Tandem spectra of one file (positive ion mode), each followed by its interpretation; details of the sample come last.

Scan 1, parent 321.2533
82.0652	16	C5H8N+
94.0651	32	C6H8N+
97.1010	2	C7H13+
178.1467	5	C11H18N2+•
220.1702	23	C14H22NO+
238.1807	19	C14H24NO2+
262.9583	4
321.2538	100	precursor
Interpretation: Best ion formula, uncertain: C19H33N2O2+. Confidence 0.82. Retention time: 9.5 min.

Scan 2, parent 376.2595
125.0715	5	C6H9N2O+
209.1290	20	C11H17N2O2+
218.1289	9	C12H16N3O+
275.1765	10
292.2025	21
302.1870	17	C19H26O3+•
376.2593	100	precursor
Interpretation: Tentatively CC(C)(C)C(=O)Nc1cc(NC(=O)C(C)(C)C)cc(NC(=O)C(C)(C)C)c1 (C21H33N3O3, [M+H]+). Class: Benzene and substituted derivatives. Confidence 0.68. Retention time: 9.8 min.
Possible structures for C21H33N3O3 [M+H]+ (probability): CC(C)(C)C(=O)Nc1cc(NC(=O)C(C)(C)C)cc(NC(=O)C(C)(C)C)c1 0.68 | something else 0.32

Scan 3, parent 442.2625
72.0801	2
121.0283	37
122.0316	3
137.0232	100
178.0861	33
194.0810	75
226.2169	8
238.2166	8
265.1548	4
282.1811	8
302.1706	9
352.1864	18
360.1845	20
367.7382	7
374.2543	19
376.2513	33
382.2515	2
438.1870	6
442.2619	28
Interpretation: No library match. Ranked ion formulas (unconfirmed): C23H40NO5S+ (66% of fragment height). If right, neutral C23H39NO5S, [M+H]+. Under C23H40NO5S+: fragment formulas: 376.2513 C19H38NO4S+, 360.1845 C17H30NO5S+, 238.2166 C15H28NO+, 226.2169 C14H28NO+, 194.0810 C10H12NO3+, 178.0861 C10H12NO2+, 137.0232 C7H5O3+, 121.0283 C7H5O2+. Retention time: 9.8 min.

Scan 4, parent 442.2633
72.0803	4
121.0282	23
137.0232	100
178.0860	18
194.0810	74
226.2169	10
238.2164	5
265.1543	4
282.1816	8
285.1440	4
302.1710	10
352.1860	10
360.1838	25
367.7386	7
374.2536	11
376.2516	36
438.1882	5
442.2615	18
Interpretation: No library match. Ranked ion formulas (unconfirmed): C23H40NO5S+ (76% of fragment height). Retention time: 9.8 min.

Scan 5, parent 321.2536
82.0648	16	C5H8N+
94.0649	28	C6H8N+
135.0920	5	C8H11N2+
178.1468	6	C11H18N2+•
220.1695	23	C14H22NO+
238.1808	17
262.9559	4
321.2536	100	precursor
Interpretation: Best ion formula, uncertain: C19H33N2O2+. Confidence 0.82. Retention time: 9.5 min.

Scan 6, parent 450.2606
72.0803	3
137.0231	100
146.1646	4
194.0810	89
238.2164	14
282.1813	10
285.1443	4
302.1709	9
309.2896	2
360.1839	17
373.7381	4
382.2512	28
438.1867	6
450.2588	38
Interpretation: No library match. Ranked ion formulas (unconfirmed): C21H41NO7P+ (75% of fragment height). Retention time: 9.4 min.

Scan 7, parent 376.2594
125.0708	3	C6H9N2O+
137.0229	4	C7H5O3+
209.1290	16	C11H17N2O2+
292.2030	18	C18H28O3+•
302.1870	15	C19H26O3+•
376.2596	100	precursor
Interpretation: [M+H]+ of C21H33N3O3, probably CC(C)(C)C(=O)Nc1cc(NC(=O)C(C)(C)C)cc(NC(=O)C(C)(C)C)c1. Confidence 0.72. Retention time: 9.8 min.
Possible structures for C21H33N3O3 [M+H]+ (probability): CC(C)(C)C(=O)Nc1cc(NC(=O)C(C)(C)C)cc(NC(=O)C(C)(C)C)c1 0.72 | something else 0.28

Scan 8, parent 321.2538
82.0650	12	C5H8N+
94.0653	22	C6H8N+
135.0920	3	C8H11N2+
220.1701	17	C14H22NO+
238.1811	15
262.9558	3
303.2424	2	C19H31N2O+
321.2540	100	precursor
Interpretation: Best ion formula, uncertain: C19H33N2O2+. Confidence 0.82. Retention time: 9.6 min.

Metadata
Species: Alteromonas
Instrument: impact II
Preparation in this study: Cultures on agar or in broth extracted with 2:2:1 MeOH:EtOAc:H2O, wet or lyophilized; LC-MS/MS on a Bruker impact II QTOF.
Strain: Cnat-2-8
Medium: agar
Extract: Lyophilized
Dataset: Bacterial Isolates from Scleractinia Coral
